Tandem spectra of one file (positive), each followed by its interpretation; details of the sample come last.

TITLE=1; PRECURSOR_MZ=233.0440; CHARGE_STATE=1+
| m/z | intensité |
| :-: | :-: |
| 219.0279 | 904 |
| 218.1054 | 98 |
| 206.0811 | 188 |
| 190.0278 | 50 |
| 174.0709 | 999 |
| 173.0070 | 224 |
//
Likely inorganic or metal-containing ion. This scan alone may not settle the call. (p = 0.78). RT 86.1 min. Collision energy 35.

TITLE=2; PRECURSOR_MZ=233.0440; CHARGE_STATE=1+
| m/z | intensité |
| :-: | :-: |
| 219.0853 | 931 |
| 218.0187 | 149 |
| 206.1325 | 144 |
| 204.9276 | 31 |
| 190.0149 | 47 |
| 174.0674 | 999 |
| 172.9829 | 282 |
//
Likely inorganic or metal-containing ion. This scan alone may not settle the call. (p = 0.78). RT 86.1 min. Collision energy 35.

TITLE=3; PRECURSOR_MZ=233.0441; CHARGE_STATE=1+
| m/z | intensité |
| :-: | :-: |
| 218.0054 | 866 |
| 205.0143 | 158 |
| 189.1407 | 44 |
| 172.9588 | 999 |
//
Likely inorganic or metal-containing ion. This scan alone may not settle the call. (p = 0.78). RT 86.2 min. Collision energy 35.

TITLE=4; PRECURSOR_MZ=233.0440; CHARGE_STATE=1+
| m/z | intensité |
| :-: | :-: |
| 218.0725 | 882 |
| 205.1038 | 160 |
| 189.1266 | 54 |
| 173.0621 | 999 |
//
Likely inorganic or metal-containing ion. This scan alone may not settle the call. (p = 0.78). RT 86.1 min. Collision energy 35.

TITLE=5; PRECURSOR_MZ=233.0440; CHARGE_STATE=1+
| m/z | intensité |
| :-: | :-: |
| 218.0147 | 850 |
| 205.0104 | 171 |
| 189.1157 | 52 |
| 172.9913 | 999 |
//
Likely inorganic or metal-containing ion. This scan alone may not settle the call. (p = 0.78). RT 86.2 min. Collision energy 35.

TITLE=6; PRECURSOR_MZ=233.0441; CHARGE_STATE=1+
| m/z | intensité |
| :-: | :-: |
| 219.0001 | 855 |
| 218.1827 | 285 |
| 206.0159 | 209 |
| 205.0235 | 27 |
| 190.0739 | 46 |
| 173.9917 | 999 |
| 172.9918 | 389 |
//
Likely inorganic or metal-containing ion. This scan alone may not settle the call. (p = 0.78). RT 86.2 min. Collision energy 35.

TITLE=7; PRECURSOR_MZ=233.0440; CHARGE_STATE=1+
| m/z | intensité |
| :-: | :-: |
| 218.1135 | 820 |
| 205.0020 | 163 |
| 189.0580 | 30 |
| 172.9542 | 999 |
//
Likely inorganic or metal-containing ion. This scan alone may not settle the call. (p = 0.78). RT 86.0 min. Collision energy 35.

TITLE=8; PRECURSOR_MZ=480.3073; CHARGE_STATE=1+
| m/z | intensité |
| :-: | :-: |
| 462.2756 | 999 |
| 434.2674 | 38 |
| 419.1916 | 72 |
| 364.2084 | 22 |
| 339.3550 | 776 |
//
Best ion formula, uncertain: C23H47NO7P+. This scan alone may not settle the call. (p = 0.73). RT 86.2 min. Collision energy 35.

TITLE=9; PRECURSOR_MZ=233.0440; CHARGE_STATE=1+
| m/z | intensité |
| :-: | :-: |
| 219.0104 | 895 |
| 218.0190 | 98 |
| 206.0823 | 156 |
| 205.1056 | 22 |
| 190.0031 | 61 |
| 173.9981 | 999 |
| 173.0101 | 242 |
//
Likely inorganic or metal-containing ion. This scan alone may not settle the call. (p = 0.78). RT 86.2 min. Collision energy 35.

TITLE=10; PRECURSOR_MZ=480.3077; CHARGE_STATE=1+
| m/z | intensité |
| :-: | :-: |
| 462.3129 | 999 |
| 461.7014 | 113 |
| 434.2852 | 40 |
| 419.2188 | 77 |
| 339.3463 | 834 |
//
Best ion formula, uncertain: C23H47NO7P+. This scan alone may not settle the call. Much of the strong signal is not assigned to this ion. RT 86.2 min. Collision energy 35.

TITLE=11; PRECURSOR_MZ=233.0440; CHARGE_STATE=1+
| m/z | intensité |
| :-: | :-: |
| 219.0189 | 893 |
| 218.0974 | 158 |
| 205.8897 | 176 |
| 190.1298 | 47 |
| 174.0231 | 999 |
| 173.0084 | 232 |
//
Likely inorganic or metal-containing ion. This scan alone may not settle the call. (p = 0.78). RT 86.2 min. Collision energy 35.

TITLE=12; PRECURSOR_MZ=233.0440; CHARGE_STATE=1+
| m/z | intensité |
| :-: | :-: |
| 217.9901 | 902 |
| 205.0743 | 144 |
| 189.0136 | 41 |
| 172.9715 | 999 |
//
Likely inorganic or metal-containing ion. This scan alone may not settle the call. (p = 0.78). RT 86.1 min. Collision energy 35.

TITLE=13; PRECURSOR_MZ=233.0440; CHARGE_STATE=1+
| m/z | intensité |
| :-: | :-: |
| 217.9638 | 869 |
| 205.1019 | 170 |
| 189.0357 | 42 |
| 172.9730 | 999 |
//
Likely inorganic or metal-containing ion. This scan alone may not settle the call. (p = 0.78). RT 86.1 min. Collision energy 35.

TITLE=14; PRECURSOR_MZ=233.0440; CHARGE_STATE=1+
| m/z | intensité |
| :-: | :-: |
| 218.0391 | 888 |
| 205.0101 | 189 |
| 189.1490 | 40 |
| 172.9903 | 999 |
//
Likely inorganic or metal-containing ion. This scan alone may not settle the call. (p = 0.78). RT 86.2 min. Collision energy 35.

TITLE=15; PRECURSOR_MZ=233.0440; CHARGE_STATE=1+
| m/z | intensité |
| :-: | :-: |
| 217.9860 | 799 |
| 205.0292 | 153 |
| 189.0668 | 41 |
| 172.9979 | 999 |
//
Likely inorganic or metal-containing ion. This scan alone may not settle the call. (p = 0.78). RT 86.2 min. Collision energy 35.

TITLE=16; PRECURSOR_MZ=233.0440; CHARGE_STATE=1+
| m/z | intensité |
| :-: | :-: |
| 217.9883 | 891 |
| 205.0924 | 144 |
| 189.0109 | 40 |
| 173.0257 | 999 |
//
Likely inorganic or metal-containing ion. This scan alone may not settle the call. (p = 0.78). RT 86.1 min. Collision energy 35.

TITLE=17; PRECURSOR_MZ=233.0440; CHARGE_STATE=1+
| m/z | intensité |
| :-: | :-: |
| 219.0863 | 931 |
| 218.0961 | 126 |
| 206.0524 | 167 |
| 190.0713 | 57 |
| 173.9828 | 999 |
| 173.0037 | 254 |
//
Likely inorganic or metal-containing ion. This scan alone may not settle the call. (p = 0.78). RT 86.2 min. Collision energy 35.

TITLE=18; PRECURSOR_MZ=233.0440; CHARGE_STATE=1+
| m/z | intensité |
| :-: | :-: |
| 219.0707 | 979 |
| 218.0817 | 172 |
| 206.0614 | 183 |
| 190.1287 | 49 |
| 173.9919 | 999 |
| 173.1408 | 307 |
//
Likely inorganic or metal-containing ion. This scan alone may not settle the call. (p = 0.78). RT 86.1 min. Collision energy 35.

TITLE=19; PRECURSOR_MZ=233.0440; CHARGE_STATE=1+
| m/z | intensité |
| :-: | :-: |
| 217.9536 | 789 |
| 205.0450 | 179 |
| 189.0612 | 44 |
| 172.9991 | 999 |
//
Likely inorganic or metal-containing ion. This scan alone may not settle the call. (p = 0.78). RT 86.0 min. Collision energy 35.

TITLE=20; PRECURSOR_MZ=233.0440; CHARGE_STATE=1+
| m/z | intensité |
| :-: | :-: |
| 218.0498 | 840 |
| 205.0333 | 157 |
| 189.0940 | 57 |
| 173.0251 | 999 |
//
Likely inorganic or metal-containing ion. This scan alone may not settle the call. (p = 0.78). RT 86.0 min. Collision energy 35.

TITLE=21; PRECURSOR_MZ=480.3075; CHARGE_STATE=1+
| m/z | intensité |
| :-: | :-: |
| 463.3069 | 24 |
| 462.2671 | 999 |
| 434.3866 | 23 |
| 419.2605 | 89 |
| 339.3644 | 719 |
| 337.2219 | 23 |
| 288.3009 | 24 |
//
Best ion formula, uncertain: C23H47NO7P+. This scan alone may not settle the call. Much of the strong signal is not assigned to this ion. RT 86.2 min. Collision energy 35.

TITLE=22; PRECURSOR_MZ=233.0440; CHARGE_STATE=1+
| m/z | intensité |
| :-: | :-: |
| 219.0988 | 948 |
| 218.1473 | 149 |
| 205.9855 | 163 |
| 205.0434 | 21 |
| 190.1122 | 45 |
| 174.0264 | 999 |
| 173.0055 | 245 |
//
Likely inorganic or metal-containing ion. This scan alone may not settle the call. (p = 0.78). RT 86.0 min. Collision energy 35.

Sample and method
Listed for the study as a whole: Petroselinum crispum, blank sample
Mass spectrometer: LTQ-FT (Thermo Fisher Scientific)
Sample: tissue: root; cultivar: Paramount; organism: Petroselinum crispum; treatment: cultivation shelf grown, 34S labeled
Title: LC-MS analysis of parsley
